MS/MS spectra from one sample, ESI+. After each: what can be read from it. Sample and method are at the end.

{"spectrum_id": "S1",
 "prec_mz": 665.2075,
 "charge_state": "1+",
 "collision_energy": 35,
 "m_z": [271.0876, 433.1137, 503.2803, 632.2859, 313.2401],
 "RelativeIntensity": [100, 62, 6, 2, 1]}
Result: Ion formula probably C31H37O16+. A better scan would help confirm this. Some main peaks are unassigned, so the spectrum may be mixed. RT = 49.5 min

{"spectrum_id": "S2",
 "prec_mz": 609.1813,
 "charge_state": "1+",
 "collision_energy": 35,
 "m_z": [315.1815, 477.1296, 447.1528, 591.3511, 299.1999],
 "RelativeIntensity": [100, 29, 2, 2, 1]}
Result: Ion formula probably C28H33O15+. A better scan would help confirm this. RT = 49.9 min.
Fragment ions: 315.1815 = C16H27O6+

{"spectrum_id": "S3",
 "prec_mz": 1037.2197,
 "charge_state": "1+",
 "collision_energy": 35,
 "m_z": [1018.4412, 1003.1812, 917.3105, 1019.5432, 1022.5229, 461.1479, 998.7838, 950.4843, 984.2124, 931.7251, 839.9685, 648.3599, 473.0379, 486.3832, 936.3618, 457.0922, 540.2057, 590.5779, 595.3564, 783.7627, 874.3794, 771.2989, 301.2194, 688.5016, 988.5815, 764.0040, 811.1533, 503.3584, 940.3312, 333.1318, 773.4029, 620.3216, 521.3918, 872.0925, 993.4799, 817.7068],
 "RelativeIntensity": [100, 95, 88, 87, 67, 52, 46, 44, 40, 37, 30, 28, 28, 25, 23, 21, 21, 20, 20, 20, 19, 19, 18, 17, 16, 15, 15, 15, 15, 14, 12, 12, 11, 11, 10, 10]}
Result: Ion formula probably C48H45O26+. A better scan would help confirm this. Some main peaks are unassigned, so the spectrum may be mixed. RT = 49.9 min

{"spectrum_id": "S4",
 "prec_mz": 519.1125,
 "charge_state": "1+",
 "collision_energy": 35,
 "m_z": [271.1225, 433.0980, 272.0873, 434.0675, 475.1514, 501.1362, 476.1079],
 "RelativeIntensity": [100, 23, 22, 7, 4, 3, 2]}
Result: Ion formula probably C24H23O13+. A better scan would help confirm this. Some main peaks are unassigned, so the spectrum may be mixed. RT = 50.0 min

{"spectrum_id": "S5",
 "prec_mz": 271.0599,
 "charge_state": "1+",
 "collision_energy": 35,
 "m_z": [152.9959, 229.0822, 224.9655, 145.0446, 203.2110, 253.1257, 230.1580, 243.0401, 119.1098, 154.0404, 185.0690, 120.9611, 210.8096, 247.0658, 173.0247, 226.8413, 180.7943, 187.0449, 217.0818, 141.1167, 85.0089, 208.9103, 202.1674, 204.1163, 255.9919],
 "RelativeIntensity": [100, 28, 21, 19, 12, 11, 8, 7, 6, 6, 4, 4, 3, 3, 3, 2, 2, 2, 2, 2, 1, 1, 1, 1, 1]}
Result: Ion formula probably C15H11O5+. Possibly formed in the source. RT = 50.1 min

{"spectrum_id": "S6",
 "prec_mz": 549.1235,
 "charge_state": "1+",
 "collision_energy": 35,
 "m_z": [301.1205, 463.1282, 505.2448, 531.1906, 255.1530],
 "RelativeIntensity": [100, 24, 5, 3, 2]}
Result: Ion formula probably C25H25O14+. A better scan would help confirm this. RT = 51.0 min

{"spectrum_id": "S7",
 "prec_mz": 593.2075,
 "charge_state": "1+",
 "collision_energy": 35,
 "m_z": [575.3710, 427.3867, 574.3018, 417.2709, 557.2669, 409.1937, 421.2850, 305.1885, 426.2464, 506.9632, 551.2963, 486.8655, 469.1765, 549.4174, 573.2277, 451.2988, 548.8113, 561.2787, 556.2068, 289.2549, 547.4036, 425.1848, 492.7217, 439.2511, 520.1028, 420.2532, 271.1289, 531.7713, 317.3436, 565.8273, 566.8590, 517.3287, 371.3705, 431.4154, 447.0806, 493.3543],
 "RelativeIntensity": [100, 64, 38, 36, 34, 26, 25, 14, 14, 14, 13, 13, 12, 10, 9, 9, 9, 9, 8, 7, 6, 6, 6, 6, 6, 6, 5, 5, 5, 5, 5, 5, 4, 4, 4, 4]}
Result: Ion formula probably C25H37O16+. This ion alone may not settle the call. Some main peaks are unassigned, so the spectrum may be mixed. RT = 51.1 min

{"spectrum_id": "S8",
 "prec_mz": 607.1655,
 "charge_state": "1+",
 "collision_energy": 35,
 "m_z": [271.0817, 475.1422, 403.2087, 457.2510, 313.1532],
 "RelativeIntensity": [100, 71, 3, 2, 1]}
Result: Ion formula probably C28H31O15+. A better scan would help confirm this. RT = 51.7 min.
Fragment ions: 271.0817 = C12H15O7+

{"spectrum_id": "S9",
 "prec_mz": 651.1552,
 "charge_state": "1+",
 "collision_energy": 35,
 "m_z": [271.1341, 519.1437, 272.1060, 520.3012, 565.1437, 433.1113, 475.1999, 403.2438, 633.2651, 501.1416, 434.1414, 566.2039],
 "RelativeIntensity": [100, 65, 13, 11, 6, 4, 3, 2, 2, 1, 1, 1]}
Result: Ion formula C29H31O17+; adduct and structure open. A better scan would help confirm this. RT = 52.2 min.
Fragment ions: 271.1341 = C17H19O3+

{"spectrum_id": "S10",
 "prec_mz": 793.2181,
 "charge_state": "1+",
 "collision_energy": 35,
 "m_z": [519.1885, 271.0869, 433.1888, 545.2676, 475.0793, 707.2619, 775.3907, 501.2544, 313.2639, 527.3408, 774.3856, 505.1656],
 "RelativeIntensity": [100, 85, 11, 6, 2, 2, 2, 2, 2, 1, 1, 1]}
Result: Ion formula probably C34H42NaO20+. A better scan would help confirm this. RT = 52.4 min

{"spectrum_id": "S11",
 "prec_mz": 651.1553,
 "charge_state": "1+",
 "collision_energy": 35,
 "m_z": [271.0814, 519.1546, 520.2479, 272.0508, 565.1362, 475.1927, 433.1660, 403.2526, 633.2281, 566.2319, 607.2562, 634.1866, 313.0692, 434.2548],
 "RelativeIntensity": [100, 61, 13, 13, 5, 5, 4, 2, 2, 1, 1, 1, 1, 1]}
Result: Ion formula C29H31O17+; adduct and structure open. A better scan would help confirm this. RT = 54.1 min.
Fragment ions: 271.0814 = C12H15O7+ | 433.1660 = C26H25O6+

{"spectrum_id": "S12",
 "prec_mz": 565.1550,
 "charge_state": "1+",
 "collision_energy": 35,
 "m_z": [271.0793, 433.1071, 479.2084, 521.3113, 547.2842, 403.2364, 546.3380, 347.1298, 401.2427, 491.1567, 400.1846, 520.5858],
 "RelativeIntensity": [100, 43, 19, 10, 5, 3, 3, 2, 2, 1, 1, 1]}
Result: Candidate ion formulas, none certain: C18H35N2O14P2+ (69% of fragment height). RT = 54.2 min

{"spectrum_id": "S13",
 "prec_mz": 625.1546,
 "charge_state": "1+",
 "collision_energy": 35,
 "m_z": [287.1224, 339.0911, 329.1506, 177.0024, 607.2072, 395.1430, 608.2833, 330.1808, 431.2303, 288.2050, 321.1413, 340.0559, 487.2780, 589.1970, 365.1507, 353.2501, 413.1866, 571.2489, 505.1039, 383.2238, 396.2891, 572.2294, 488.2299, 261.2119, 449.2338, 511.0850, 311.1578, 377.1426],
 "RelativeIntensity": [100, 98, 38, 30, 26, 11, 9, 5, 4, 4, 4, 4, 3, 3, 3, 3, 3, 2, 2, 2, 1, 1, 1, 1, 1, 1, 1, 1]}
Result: Ion formula probably C31H29O14+. A better scan would help confirm this. RT = 54.4 min

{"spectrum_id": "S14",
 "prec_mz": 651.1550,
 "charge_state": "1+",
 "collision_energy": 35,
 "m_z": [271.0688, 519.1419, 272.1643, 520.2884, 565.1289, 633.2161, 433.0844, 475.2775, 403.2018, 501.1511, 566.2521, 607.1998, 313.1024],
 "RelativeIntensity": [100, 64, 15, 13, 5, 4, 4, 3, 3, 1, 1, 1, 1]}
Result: Ion formula C29H31O17+; adduct and structure open. A better scan would help confirm this. Some main peaks are unassigned, so the spectrum may be mixed. RT = 54.8 min

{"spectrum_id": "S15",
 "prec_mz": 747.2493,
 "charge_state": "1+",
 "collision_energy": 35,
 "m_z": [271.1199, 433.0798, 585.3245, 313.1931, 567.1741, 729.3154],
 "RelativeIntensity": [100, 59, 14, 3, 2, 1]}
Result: Candidate ion formulas, none certain: C28H49N2O17P2+ (95% of fragment height). RT = 55.2 min

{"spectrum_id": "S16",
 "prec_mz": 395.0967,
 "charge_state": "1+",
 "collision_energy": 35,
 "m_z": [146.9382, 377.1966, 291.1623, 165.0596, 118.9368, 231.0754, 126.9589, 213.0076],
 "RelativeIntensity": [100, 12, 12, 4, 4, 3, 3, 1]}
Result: No annotation. RT = 56.9 min

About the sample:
Listed for the study as a whole: Petroselinum crispum, blank sample
Instrument: LTQ-FT (Thermo Fisher Scientific)
Run details: cultivar: Paramount; treatment: cultivation shelf grown, 15N labeled; tissue: shoot; organism: Petroselinum crispum
Project: LC-MS analysis of parsley
